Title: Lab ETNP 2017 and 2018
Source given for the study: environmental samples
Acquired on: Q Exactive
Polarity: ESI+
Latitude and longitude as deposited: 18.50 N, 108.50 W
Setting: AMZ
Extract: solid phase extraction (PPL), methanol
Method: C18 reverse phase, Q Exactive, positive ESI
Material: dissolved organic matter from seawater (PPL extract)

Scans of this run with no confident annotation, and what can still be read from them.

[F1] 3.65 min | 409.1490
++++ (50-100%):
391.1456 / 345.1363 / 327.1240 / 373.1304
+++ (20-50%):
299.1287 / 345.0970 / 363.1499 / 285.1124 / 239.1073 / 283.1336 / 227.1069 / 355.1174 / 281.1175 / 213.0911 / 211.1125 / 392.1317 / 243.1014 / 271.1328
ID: Precursor loses 3 H2O to 355.1174.

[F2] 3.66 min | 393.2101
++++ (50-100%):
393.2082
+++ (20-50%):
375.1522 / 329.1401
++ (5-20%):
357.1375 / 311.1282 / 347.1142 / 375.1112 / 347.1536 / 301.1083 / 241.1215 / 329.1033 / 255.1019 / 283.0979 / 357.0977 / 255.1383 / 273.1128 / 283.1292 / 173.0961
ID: Tentative composition C16H34NaO9+. This ion alone may not settle the call.

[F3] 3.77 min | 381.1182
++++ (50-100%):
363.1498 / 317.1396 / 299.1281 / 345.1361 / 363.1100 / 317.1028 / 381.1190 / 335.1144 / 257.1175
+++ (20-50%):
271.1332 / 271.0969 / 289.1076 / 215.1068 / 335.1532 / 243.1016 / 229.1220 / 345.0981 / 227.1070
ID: Tentative composition C18H21O9+. Estimated probability 0.58.
Peak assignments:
- 381.1190 C18H21O9+ (precursor)
- 345.0981 C18H17O7+ (loss of 2 H2O)
- 317.1028 C17H17O6+ (loss of CH2O2 + H2O)
- 289.1076 C16H17O5+ (loss of C2H4O4)
- 271.0969 C16H15O4+
- 257.1175 C16H17O3+
- 243.1016 C15H15O3+
- 229.1220 C15H17O2+
- 227.1070 C15H15O2+
- 215.1068 C14H15O2+

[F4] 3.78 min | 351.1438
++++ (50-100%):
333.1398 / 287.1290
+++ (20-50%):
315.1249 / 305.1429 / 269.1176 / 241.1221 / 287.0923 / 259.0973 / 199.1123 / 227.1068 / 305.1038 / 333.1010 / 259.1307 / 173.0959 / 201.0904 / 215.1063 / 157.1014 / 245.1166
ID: Precursor loses CH2O2 + H2O to 287.1290. Small ions: 157.1014 C12H13+.

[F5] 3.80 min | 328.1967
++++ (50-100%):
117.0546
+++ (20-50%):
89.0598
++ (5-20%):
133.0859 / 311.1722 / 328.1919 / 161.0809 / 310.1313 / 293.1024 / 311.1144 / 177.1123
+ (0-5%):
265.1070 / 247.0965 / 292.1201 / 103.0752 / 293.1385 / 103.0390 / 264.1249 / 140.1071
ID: [M+NH4]+ of C13H26O8; a weak lead is COC(=O)COCCOCCOCCOCCOCCO or something close to it. Estimated probability 0.52.
Candidates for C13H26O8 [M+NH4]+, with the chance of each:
- COC(=O)COCCOCCOCCOCCOCCO (0.24)
- something else (0.76)
Peak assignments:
- 177.1123 C8H17O4+
- 161.0809 C7H13O4+
- 133.0859 C6H13O3+
- 117.0546 C5H9O3+
- 89.0598 C4H9O2+

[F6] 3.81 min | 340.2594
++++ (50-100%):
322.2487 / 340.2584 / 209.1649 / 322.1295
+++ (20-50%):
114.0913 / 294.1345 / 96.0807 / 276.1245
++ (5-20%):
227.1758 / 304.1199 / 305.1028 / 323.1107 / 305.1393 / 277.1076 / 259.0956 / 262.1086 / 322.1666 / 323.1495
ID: Tentative composition C18H34N3O3+. A better scan would help confirm this.

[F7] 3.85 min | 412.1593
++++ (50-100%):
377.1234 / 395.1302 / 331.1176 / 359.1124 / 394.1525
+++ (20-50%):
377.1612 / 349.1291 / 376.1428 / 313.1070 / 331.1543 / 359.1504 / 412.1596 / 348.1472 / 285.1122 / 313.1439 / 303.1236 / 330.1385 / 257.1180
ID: Ion C19H26NO9+, likely [M+NH4]+ of C19H22O9; structure open. Estimated probability 0.89.
Peak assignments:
- 412.1596 C19H26NO9+ (precursor)
- 377.1234 C19H21O8+ (loss of H2O + NH3)
- 359.1124 C19H19O7+ (loss of 2 H2O + NH3)
- 349.1291 C18H21O7+ (loss of CH5NO2)
- 331.1176 C18H19O6+ (loss of CH7NO3)
- 313.1070 C18H17O5+ (loss of CH9NO4)
- 303.1236 C17H19O5+
- 285.1122 C17H17O4+
- 257.1180 C16H17O3+

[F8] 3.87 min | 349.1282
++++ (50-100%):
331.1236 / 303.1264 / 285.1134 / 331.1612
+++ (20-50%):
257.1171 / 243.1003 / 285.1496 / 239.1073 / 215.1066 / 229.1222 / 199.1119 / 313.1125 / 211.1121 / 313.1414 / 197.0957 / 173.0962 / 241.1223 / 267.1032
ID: Precursor loses CH2O2 + H2O to 285.1134, C6H8O6 to 173.0962.

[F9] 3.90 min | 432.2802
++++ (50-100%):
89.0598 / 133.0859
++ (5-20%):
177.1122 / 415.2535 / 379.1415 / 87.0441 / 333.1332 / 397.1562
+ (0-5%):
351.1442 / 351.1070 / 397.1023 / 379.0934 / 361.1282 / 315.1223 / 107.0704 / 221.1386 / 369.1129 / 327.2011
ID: [M+NH4]+ of C18H38O10; probably Nonaethylene glycol, OCCOCCOCCOCCOCCOCCOCCOCCOCCO or a near isomer. Estimated probability 0.85.
Candidates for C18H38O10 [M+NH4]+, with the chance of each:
- Nonaethylene glycol, OCCOCCOCCOCCOCCOCCOCCOCCOCCO (0.47)
- something else (0.53)
Peak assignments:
- 415.2535 C18H39O10+ (loss of NH3)
- 177.1122 C8H17O4+
- 133.0859 C6H13O3+
- 89.0598 C4H9O2+
- 87.0441 C4H7O2+

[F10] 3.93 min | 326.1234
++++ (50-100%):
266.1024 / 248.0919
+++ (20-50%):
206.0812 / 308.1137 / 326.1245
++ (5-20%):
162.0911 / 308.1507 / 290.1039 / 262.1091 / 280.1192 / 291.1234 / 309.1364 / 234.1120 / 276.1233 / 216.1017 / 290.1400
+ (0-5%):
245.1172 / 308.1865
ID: [M+H]+ of C15H19NO7; a weak lead is O=C(O)CCCC(NC(Cc1ccc(O)cc1)C(=O)O)C(=O)O or something close to it. Estimated probability 0.58.
Candidates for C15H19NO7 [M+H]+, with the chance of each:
- O=C(O)CCCC(NC(Cc1ccc(O)cc1)C(=O)O)C(=O)O (0.29)
- CC(=O)OC(C)C(NC(Cc1ccc(O)cc1)C(=O)O)C(=O)O (0.18)
- something else (0.53)
Peak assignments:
- 326.1245 C15H20NO7+ (precursor)
- 308.1137 C15H18NO6+ (loss of H2O)
- 280.1192 C14H18NO5+ (loss of CH2O2)
- 266.1024 C13H16NO5+ (loss of C2H4O2)
- 248.0919 C13H14NO4+ (loss of C2H6O3)
- 234.1120 C13H16NO3+ (loss of C2H4O4)
- 216.1017 C13H14NO2+
- 206.0812 C11H12NO3+
- 162.0911 C10H12NO+

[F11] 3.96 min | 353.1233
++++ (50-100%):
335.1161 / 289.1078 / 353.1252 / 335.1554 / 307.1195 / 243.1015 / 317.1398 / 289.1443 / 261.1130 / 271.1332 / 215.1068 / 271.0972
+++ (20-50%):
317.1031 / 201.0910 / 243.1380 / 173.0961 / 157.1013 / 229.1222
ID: Tentative composition C17H21O8+. Estimated probability 0.60.
Peak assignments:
- 353.1252 C17H21O8+ (precursor)
- 317.1031 C17H17O6+ (loss of 2 H2O)
- 289.1078 C16H17O5+ (loss of CH2O2 + H2O)
- 271.0972 C16H15O4+ (loss of CH6O4)
- 261.1130 C15H17O4+ (loss of C2H4O4)
- 243.1015 C15H15O3+
- 229.1222 C15H17O2+
- 215.1068 C14H15O2+
- 201.0910 C13H13O2+
- 173.0961 C12H13O+
- 157.1013 C12H13+

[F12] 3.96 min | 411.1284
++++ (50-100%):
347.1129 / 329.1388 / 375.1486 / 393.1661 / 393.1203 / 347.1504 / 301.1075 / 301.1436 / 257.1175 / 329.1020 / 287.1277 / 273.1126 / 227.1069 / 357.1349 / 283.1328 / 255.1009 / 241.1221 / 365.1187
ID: Ion C19H23O10+, likely [M+H]+ of C19H22O10; structure open. Estimated probability 0.84.
Peak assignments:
- 347.1129 C18H19O7+ (loss of CH2O2 + H2O)
- 329.1020 C18H17O6+ (loss of CH6O4)
- 301.1075 C17H17O5+
- 287.1277 C17H19O4+
- 273.1126 C16H17O4+
- 257.1175 C16H17O3+
- 255.1009 C16H15O3+
- 241.1221 C16H17O2+
- 227.1069 C15H15O2+

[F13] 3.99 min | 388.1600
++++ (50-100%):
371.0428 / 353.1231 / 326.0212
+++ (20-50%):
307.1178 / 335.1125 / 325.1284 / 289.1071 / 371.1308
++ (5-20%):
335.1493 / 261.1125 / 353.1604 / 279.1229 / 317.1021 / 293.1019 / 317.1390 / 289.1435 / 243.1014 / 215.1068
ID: Ion C17H26NO9+, likely [M+NH4]+ of C17H22O9; structure open. Class: Prenol lipids. Estimated probability 0.95.
Peak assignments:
- 353.1231 C17H21O8+ (loss of H2O + NH3)
- 335.1125 C17H19O7+ (loss of 2 H2O + NH3)
- 325.1284 C16H21O7+ (loss of CH5NO2)
- 317.1021 C17H17O6+ (loss of H9NO3)
- 307.1178 C16H19O6+ (loss of CH7NO3)
- 293.1019 C15H17O6+ (loss of C2H9NO3)
- 289.1071 C16H17O5+ (loss of CH9NO4)
- 279.1229 C15H19O5+
- 261.1125 C15H17O4+
- 243.1014 C15H15O3+
- 215.1068 C14H15O2+

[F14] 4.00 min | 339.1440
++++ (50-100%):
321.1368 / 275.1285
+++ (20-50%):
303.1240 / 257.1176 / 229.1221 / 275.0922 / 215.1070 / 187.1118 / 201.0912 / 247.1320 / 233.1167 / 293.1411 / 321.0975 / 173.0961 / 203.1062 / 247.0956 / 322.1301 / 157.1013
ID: Precursor loses 2 H2O to 303.1240, CH2O2 + H2O to 275.1285. Small ions: 157.1013 C12H13+.

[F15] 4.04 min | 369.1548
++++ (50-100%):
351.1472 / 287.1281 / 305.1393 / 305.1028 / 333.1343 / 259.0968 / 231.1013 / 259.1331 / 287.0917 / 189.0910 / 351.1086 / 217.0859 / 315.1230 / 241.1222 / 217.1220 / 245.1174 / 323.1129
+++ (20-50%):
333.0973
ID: Ion C18H25O8+, likely [M+H]+ of C18H24O8; structure open. Estimated probability 0.89.
Peak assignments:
- 333.1343 C18H21O6+ (loss of 2 H2O)
- 323.1129 C16H19O7+ (loss of C2H6O)
- 315.1230 C18H19O5+ (loss of 3 H2O)
- 305.1393 C17H21O5+ (loss of CH2O2 + H2O)
- 305.1028 C16H17O6+ (loss of C2H8O2)
- 287.1281 C17H19O4+ (loss of CH6O4)
- 287.0917 C16H15O5+ (loss of C2H10O3)
- 259.1331 C16H19O3+
- 259.0968 C15H15O4+
- 245.1174 C15H17O3+
- 241.1222 C16H17O2+
- 231.1013 C14H15O3+
- 217.1220 C14H17O2+
- 217.0859 C13H13O3+
- 189.0910 C12H13O2+

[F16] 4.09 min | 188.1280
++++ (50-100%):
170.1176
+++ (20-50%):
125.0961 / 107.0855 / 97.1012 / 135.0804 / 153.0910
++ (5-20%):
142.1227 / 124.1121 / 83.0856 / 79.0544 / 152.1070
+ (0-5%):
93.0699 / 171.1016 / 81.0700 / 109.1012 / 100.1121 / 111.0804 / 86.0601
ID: [M+H]+ of C9H17NO3; best candidate, uncertain: 9-amino-9-oxononanoic acid, NC(=O)CCCCCCCC(=O)O. Class: Fatty Acyls. Estimated probability 0.53.
Candidates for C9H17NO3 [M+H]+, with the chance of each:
- 9-amino-9-oxononanoic acid, NC(=O)CCCCCCCC(=O)O (0.53)
- 8-amino-7-oxononanoic acid, CC(N)C(=O)CCCCCC(=O)O (0.07)
- 8-amino-2-methyl-8-oxooctanoic acid, CC(CCCCCC(N)=O)C(=O)O (0.05)
- something else (0.35)
Peak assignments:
- 171.1016 C9H15O3+ (loss of NH3)
- 170.1176 C9H16NO2+ (loss of H2O)
- 153.0910 C9H13O2+ (loss of H2O + NH3)
- 152.1070 C9H14NO+ (loss of 2 H2O)
- 142.1227 C8H16NO+ (loss of CH2O2)
- 135.0804 C9H11O+ (loss of 2 H2O + NH3)
- 125.0961 C8H13O+ (loss of CH5NO2)
- 124.1121 C8H14N+ (loss of CH2O2 + H2O)
- 107.0855 C8H11+ (loss of CH7NO3)
- 97.1012 C7H13+ (loss of C2H5NO3)
- 93.0699 C7H9+ (loss of C2H9NO3)
- 83.0856 C6H11+
- 79.0544 C6H7+

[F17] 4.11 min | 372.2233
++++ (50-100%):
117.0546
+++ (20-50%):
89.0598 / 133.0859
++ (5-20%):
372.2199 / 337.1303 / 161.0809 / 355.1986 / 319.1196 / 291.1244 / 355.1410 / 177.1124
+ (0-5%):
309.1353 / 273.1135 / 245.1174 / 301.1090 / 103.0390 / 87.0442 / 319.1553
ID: [M+NH4]+ of C15H30O9; a weak lead is COC(=O)COCCOCCOCCOCCOCCOCCO or something close to it. Class: Carboxylic acids and derivatives. Estimated probability 0.52.
Candidates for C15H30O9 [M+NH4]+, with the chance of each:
- COC(=O)COCCOCCOCCOCCOCCOCCO (0.17)
- O=C(O)CCOCCOCCOCCOCCOCCOCCO (0.04)
- something else (0.79)
Peak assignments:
- 372.2199 C15H34NO9+ (precursor)
- 177.1124 C8H17O4+
- 161.0809 C7H13O4+
- 133.0859 C6H13O3+
- 117.0546 C5H9O3+
- 89.0598 C4H9O2+

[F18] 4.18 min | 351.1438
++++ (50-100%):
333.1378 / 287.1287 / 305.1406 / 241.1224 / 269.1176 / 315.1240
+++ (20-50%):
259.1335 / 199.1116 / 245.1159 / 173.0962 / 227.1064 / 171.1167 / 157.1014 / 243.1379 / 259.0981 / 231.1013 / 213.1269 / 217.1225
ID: Precursor loses CH2O2 + H2O to 287.1287. Small ions: 171.1167 C13H15+, 157.1014 C12H13+.

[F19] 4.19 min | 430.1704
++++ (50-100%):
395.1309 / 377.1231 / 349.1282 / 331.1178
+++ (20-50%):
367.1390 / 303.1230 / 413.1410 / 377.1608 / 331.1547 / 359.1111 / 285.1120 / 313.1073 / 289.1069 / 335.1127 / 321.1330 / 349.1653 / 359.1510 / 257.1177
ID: Ion C19H28NO10+, likely [M+NH4]+ of C19H24O10; structure open. Estimated probability 0.98.
Peak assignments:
- 377.1231 C19H21O8+ (loss of 2 H2O + NH3)
- 367.1390 C18H23O8+ (loss of CH5NO2)
- 349.1282 C18H21O7+ (loss of CH7NO3)
- 335.1127 C17H19O7+ (loss of C2H9NO3)
- 331.1178 C18H19O6+ (loss of CH9NO4)
- 321.1330 C17H21O6+
- 313.1073 C18H17O5+
- 303.1230 C17H19O5+
- 289.1069 C16H17O5+
- 285.1120 C17H17O4+
- 257.1177 C16H17O3+

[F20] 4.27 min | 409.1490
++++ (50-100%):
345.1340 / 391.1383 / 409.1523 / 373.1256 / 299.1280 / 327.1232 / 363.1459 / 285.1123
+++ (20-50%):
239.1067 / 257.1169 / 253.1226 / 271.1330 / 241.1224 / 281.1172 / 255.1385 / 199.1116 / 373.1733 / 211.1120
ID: Precursor loses H2O to 391.1383, HCl to 373.1733, CH2O2 + H2O to 345.1340.

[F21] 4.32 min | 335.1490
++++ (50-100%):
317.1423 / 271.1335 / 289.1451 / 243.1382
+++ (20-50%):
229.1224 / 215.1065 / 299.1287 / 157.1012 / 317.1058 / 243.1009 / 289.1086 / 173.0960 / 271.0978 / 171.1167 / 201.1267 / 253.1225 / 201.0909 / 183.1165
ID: Precursor loses 2 H2O to 299.1287, CH2O2 + H2O to 271.1335, C6H10O5 to 173.0960. Small ions: 171.1167 C13H15+, 157.1012 C12H13+.

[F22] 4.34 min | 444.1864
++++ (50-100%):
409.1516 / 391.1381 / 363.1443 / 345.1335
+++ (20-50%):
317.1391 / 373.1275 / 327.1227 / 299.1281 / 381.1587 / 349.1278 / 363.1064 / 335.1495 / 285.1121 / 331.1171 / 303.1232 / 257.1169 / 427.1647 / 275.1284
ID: Ion C20H30NO10+, likely [M+NH4]+ of C20H26O10; structure open. Estimated probability 0.96.
Peak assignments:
- 391.1381 C20H23O8+ (loss of 2 H2O + NH3)
- 373.1275 C20H21O7+ (loss of H9NO3)
- 363.1443 C19H23O7+ (loss of CH7NO3)
- 363.1064 C18H19O8+ (loss of C2H11NO2)
- 349.1278 C18H21O7+ (loss of C2H9NO3)
- 345.1335 C19H21O6+ (loss of CH9NO4)
- 335.1495 C18H23O6+
- 331.1171 C18H19O6+
- 327.1227 C19H19O5+
- 317.1391 C18H21O5+
- 303.1232 C17H19O5+
- 299.1281 C18H19O4+
- 285.1121 C17H17O4+
- 275.1284 C16H19O4+

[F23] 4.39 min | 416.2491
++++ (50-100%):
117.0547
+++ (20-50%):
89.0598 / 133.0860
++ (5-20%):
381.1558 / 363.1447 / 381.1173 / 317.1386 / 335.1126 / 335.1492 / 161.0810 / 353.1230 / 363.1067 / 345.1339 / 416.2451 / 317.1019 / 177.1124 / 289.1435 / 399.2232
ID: [M+NH4]+ of C17H34O10; a weak lead is COC(=O)COCCOCCOCCOCCOCCOCCOCCO or something close to it. Class: Carboxylic acids and derivatives. Estimated probability 0.52.
Candidates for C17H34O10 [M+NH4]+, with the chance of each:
- COC(=O)COCCOCCOCCOCCOCCOCCOCCO (0.38)
- something else (0.62)
Peak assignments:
- 416.2451 C17H38NO10+ (precursor)
- 399.2232 C17H35O10+ (loss of NH3)
- 177.1124 C8H17O4+
- 161.0810 C7H13O4+
- 133.0860 C6H13O3+
- 117.0547 C5H9O3+
- 89.0598 C4H9O2+

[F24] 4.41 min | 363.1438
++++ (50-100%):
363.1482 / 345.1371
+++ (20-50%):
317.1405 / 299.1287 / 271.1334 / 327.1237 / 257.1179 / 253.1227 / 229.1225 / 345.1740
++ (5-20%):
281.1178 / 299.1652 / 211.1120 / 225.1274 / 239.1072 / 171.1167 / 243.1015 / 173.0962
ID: Precursor loses 2 H2O to 327.1237, CH2O2 + H2O to 299.1287. Small ions: 171.1167 C13H15+.

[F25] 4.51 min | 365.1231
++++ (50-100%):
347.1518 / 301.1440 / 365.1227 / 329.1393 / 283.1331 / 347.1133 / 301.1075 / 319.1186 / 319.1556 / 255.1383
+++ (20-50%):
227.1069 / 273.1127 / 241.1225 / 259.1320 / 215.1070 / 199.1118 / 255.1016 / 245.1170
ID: Tentative composition C18H21O8+. A better scan would help confirm this. Estimated probability 0.71.
Peak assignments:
- 365.1227 C18H21O8+ (precursor)
- 347.1133 C18H19O7+ (loss of H2O)
- 319.1186 C17H19O6+ (loss of CH2O2)
- 301.1075 C17H17O5+ (loss of CH2O2 + H2O)
- 273.1127 C16H17O4+ (loss of C2H4O4)
- 259.1320 C16H19O3+
- 255.1016 C16H15O3+
- 245.1170 C15H17O3+
- 241.1225 C16H17O2+
- 227.1069 C15H15O2+
- 215.1070 C14H15O2+
- 199.1118 C14H15O+
